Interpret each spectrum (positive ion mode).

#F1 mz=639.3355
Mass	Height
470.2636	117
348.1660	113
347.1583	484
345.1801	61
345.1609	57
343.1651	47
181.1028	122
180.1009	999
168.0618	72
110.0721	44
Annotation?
Ion C34H47N4O8+, likely [M+H]+ of C34H46N4O8; structure open. Retention 6.4 min.
Fragment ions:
m/z 180.1009 C10H14NO2+
m/z 168.0618 C3H10N3O5+

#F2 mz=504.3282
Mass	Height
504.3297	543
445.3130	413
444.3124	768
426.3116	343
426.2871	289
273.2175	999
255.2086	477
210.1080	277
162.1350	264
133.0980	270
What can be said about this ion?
Ion C29H46NO6+, likely [M+H]+ of C29H45NO6; structure open. A better scan would help confirm this. Retention 6.4 min.
Fragment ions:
m/z 504.3297 precursor
m/z 444.3124 C27H42NO4+ loss of C2H4O2
m/z 426.2871 C23H40NO6+ loss of C6H6
m/z 273.2175 C19H29O+
m/z 255.2086 C19H27+

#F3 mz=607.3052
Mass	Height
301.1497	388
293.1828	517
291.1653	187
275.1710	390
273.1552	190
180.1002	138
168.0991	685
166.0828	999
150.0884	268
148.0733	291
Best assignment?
Best ion formula, uncertain: C33H43N4O7+. A better scan would help confirm this. Retention 6.5 min.
Fragment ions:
m/z 301.1497 C12H21N4O5+
m/z 291.1653 C11H23N4O5+
m/z 275.1710 C11H23N4O4+
m/z 273.1552 C11H21N4O4+
m/z 180.1002 C10H14NO2+
m/z 168.0991 C4H14N3O4+
m/z 166.0828 C4H12N3O4+

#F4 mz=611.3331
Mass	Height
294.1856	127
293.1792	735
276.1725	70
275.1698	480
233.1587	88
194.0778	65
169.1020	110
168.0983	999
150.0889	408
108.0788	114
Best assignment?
Unassigned. Retention 6.5 min.

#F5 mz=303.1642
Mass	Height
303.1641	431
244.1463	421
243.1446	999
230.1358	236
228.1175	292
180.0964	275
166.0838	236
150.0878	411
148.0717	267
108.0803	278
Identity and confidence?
Precursor loses C2H4O2 to 243.1446. Retention 6.5 min.

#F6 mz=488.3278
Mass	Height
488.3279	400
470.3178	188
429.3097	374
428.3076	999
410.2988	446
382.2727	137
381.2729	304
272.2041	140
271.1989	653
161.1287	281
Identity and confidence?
Precursor loses H2O to 470.3178, C2H4O2 to 428.3076. Retention 6.5 min.

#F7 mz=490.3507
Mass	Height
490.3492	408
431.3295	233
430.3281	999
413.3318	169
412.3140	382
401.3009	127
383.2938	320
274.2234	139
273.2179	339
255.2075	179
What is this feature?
Ion C29H48NO5+, likely [M+H]+ of C29H47NO5; structure open. Class: Steroids and steroid derivatives. Retention 6.6 min.
Chance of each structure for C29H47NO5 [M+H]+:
CC(=O)OC1CC(CO)CNC12OC1CC3C4CCC5CC(O)CCC5(C)C4CCC3(C)C1C2C (in silico), p=0.15
CC(=O)OC1CCC2(C)C(CCC3C2CCC2(C)C3CC3OC4(NCC(CO)CC4O)C(C)C32)C1 (in silico), p=0.03
not listed, p=0.82
Fragment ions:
m/z 490.3492 precursor
m/z 430.3281 C27H44NO3+ loss of C2H4O2
m/z 401.3009 C26H41O3+ loss of C3H7NO2
m/z 383.2938 C26H39O2+
m/z 273.2179 C19H29O+
m/z 255.2075 C19H27+

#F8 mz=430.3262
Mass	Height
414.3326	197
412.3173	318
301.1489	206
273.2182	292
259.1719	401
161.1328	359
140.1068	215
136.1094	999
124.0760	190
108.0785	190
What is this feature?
Precursor loses H2O to 412.3173. Retention 6.6 min.

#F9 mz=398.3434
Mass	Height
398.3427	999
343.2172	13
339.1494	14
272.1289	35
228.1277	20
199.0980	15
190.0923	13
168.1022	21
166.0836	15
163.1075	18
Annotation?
Best ion formula, uncertain: C27H44NO+. A better scan would help confirm this. Retention 6.6 min.

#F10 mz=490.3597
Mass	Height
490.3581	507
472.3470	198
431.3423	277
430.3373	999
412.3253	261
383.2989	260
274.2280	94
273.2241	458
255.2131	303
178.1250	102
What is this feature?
Precursor loses H2O to 472.3470, C2H4O2 to 430.3373. Retention 6.7 min.

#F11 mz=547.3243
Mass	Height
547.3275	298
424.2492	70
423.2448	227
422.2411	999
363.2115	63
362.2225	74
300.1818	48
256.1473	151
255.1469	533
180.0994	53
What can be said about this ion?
Ion C32H43N4O4+, likely [M+H]+ of C32H42N4O4; structure open. Class: Tetrapyrroles and derivatives. Retention 6.9 min.
Fragment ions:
m/z 547.3275 precursor
m/z 422.2411 C25H32N3O3+
m/z 362.2225 C23H28N3O+

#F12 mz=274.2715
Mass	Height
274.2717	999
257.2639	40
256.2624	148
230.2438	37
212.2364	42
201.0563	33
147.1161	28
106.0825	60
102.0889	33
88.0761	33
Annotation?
Best ion formula, uncertain: C16H36NO2+. Retention 7.0 min.

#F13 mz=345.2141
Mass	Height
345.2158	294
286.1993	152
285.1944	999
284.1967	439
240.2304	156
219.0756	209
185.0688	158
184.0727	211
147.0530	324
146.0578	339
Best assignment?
Ion C20H29N2O3+, likely [M+H]+ of C20H28N2O3; structure open. Retention 7.3 min.
Fragment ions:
m/z 345.2158 precursor
m/z 285.1944 C18H25N2O+ loss of C2H4O2
m/z 284.1967 C19H26NO+ loss of CH3NO2
m/z 219.0756 C11H11N2O3+
m/z 185.0688 C11H9N2O+
m/z 147.0530 C8H7N2O+
m/z 146.0578 C9H8NO+

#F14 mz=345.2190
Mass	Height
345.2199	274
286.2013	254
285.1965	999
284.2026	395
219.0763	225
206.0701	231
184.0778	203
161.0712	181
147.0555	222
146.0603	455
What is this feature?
Ion C20H29N2O3+, likely [M+H]+ of C20H28N2O3; structure open. Retention 7.3 min.
Fragment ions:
m/z 345.2199 precursor
m/z 285.1965 C18H25N2O+ loss of C2H4O2
m/z 284.2026 C19H26NO+ loss of CH3NO2
m/z 219.0763 C11H11N2O3+
m/z 161.0712 C9H9N2O+
m/z 147.0555 C8H7N2O+
m/z 146.0603 C9H8NO+

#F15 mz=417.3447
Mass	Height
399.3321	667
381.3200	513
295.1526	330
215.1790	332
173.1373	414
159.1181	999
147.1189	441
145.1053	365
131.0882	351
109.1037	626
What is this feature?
Precursor loses H2O to 399.3321, 2 H2O to 381.3200. Retention 7.3 min.

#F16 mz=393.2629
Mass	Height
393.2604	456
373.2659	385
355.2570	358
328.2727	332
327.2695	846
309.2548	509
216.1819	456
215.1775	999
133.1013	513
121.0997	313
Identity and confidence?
Best ion formula, uncertain: C21H38NaO5+. Retention 7.4 min.
Fragment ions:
m/z 393.2604 precursor
m/z 133.1013 C10H13+

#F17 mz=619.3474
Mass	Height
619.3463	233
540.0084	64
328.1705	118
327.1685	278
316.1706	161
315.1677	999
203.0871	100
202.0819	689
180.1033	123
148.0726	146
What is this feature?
[M+Na]+ of C33H48N4O6; best candidate, uncertain: Stercobilinogen, CCC1C(=O)NC(Cc2[nH]c(Cc3[nH]c(CC4NC(=O)C(C)C4CC)c(C)c3CCC(=O)O)c(CCC(=O)O)c2C)C1C. Retention 7.5 min.
Chance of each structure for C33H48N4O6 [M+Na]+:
Stercobilinogen, CCC1C(=O)NC(Cc2[nH]c(Cc3[nH]c(CC4NC(=O)C(C)C4CC)c(C)c3CCC(=O)O)c(CCC(=O)O)c2C)C1C, p=0.69
not listed, p=0.31
Fragment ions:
m/z 619.3463 precursor
m/z 180.1033 C10H14NO2+

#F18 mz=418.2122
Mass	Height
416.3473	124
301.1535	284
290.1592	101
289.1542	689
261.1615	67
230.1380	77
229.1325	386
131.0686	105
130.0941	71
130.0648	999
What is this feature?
Ion C25H28N3O3+, likely [M+H]+ of C25H27N3O3; structure open. Retention 7.5 min.
Fragment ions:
m/z 301.1535 C17H21N2O3+
m/z 229.1325 C14H17N2O+
m/z 130.0648 C9H8N+

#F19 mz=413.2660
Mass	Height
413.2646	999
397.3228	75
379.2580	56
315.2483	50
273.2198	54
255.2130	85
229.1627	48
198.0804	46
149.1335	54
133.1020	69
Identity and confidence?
Best ion formula, uncertain: C24H38NaO4+. This ion alone may not settle the call. Retention 7.6 min.

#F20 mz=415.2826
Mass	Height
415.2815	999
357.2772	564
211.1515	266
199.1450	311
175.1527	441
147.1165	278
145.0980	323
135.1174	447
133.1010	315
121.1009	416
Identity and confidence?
Likely ChenoDeoxyCholic acid, CC(CCC(=O)O)C1CCC2C3C(O)CC4CC(O)CCC4(C)C3CCC12C or a close isomer (C24H40O4, [M+Na]+). Class: Steroids and steroid derivatives. A better scan would help confirm this. Retention 7.7 min.
Chance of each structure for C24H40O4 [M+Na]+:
Hyodeoxycholic acid, CC(CCC(=O)O)C1CCC2C3CC(O)C4CC(O)CCC4(C)C3CCC12C, p=0.06
CC(CCC(=O)O)C1CCC2C1C(C)CC1C2C(O)CC2CC(O)CCC21C, p=0.05
Deoxycholic acid, CC(CCC(=O)O)C1CCC2C3CCC4CC(O)CCC4(C)C3CC(O)C12C, p=0.05
ChenoDeoxyCholic acid, CC(CCC(=O)O)C1CCC2C3C(O)CC4CC(O)CCC4(C)C3CCC12C, p=0.04
1beta,3alpha-Dihydroxy-5beta-cholan-24-oic Acid, CC(CCC(=O)O)C1CCC2C3CCC4CC(O)CC(O)C4(C)C3CCC12C, p=0.03
not listed, p=0.77
Fragment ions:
m/z 415.2815 precursor
m/z 147.1165 C11H15+
m/z 135.1174 C10H15+
m/z 133.1010 C10H13+
m/z 121.1009 C9H13+

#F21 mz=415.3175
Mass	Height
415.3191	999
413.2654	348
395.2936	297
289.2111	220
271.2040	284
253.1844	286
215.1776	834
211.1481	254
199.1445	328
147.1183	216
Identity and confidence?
Best ion formula, uncertain: C27H43O3+. Retention 8.0 min.

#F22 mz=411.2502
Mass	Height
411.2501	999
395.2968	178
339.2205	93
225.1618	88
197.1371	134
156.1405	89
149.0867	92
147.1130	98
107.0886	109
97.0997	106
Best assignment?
Ion formula C24H36NaO4+; adduct and structure open. This ion alone may not settle the call. Retention 8.0 min.

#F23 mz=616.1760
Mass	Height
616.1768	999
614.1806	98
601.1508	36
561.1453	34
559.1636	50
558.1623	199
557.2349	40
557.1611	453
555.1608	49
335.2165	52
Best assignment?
Candidate ion formulas, none certain: C28H30N3O13+ (score 0.14, explains 81%). Retention 8.2 min.

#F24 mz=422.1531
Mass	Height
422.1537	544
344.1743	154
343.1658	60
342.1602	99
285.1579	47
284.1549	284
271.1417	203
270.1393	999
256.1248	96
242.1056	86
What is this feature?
[M+H]+ of C20H24FN3O4S; a weak lead is CC(C)c1nc(N(C)S(C)(=O)=O)nc(-c2ccc(F)cc2)c1C=CC1OCCO1 or something close to it. Retention 8.5 min.
Fragment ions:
m/z 422.1537 precursor
m/z 344.1743 C19H23FN3O2+ loss of CH2O2S
m/z 270.1393 C16H17FN3+

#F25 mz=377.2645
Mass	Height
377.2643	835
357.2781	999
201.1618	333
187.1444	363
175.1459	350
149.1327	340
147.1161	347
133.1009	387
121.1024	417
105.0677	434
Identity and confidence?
Best ion formula, uncertain: C23H37O4+. A better scan would help confirm this. Retention 8.5 min.
Fragment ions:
m/z 377.2643 precursor
m/z 201.1618 C15H21+
m/z 175.1459 C13H19+
m/z 149.1327 C11H17+
m/z 147.1161 C11H15+
m/z 133.1009 C10H13+
m/z 121.1024 C9H13+
m/z 105.0677 C8H9+

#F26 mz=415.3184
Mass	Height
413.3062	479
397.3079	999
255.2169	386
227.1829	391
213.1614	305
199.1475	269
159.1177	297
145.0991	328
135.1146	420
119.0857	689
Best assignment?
Ion C27H43O3+, likely [M+H-2H2O]+ of C27H46O5; structure open. Class: Steroids and steroid derivatives. Retention 8.6 min.
Chance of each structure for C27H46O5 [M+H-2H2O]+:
trihydroxycholestanoic acid, CC(CCCC(C)C1CCC2C3C(O)CC4CC(O)CCC4(C)C3CC(O)C12C)C(=O)O, p=0.07
CCC1C(O)C2C(CC(O)C3(C)C(C(C)CC(C)C(=O)O)CCC23)C2(C)CCC(O)CC12, p=0.03
not listed, p=0.90
Fragment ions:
m/z 397.3079 C27H41O2+ loss of H2O
m/z 213.1614 C16H21+
m/z 199.1475 C15H19+
m/z 159.1177 C12H15+
m/z 145.0991 C11H13+
m/z 135.1146 C10H15+
m/z 119.0857 C9H11+

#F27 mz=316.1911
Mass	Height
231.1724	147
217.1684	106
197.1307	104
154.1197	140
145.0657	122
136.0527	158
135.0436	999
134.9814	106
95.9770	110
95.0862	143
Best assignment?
Best ion formula, uncertain: C19H26NO3+. Retention 8.7 min.
Fragment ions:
m/z 231.1724 C16H23O+ loss of C3H3NO2
m/z 197.1307 C15H17+
m/z 145.0657 C10H9O+
m/z 135.0436 C8H7O2+
m/z 95.0862 C7H11+

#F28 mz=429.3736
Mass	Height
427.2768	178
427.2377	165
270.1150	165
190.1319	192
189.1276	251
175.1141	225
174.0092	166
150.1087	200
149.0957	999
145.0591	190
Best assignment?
Best ion formula, uncertain: C29H49O2+. Much of the strong signal is not assigned to this ion. Retention 9.2 min.

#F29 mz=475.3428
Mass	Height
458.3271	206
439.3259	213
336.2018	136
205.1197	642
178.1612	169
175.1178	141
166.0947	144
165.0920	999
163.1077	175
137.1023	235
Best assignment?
Best ion formula, uncertain: C29H47O5+. A better scan would help confirm this. Much of the strong signal is not assigned to this ion. Retention 9.3 min.

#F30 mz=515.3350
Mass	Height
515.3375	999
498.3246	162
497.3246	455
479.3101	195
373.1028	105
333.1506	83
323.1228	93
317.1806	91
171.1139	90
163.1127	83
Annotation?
Best ion formula, uncertain: C31H47O6+. A better scan would help confirm this. Retention 9.4 min.

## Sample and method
Organism: Homo sapiens
Instrument: maXis
Study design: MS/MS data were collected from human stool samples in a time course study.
Method: maXis instrument, MS/MS
Material: stool
Project: Human Stool Study from Human Stool
Repository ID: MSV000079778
